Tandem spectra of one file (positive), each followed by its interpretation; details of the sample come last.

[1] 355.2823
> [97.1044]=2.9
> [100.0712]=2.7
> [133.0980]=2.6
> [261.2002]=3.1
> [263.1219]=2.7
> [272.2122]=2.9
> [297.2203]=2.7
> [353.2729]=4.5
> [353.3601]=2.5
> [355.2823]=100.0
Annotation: No confident formula. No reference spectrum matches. Eluted at 9.0 min.

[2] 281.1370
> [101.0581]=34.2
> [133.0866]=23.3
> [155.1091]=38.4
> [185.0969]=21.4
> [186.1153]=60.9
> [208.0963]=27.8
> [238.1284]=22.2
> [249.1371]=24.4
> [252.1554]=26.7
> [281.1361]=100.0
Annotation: Low-mass fragments fit 133.0866 C6H13O3+. No confident formula. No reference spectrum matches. Eluted at 9.8 min.

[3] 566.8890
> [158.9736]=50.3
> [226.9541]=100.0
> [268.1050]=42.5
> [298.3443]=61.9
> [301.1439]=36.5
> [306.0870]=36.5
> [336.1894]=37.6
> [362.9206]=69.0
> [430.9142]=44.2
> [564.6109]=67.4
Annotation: No confident formula. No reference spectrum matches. Eluted at 10.0 min.

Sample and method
Listed for the study as a whole: Homo sapiens, environmental samples
MS platform: maXis
Preparation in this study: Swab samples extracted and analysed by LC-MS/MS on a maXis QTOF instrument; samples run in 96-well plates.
Run details: material: house floor surface
Dataset: Amazon skin and environmental samples
Keywords: Amazon, skin, environment
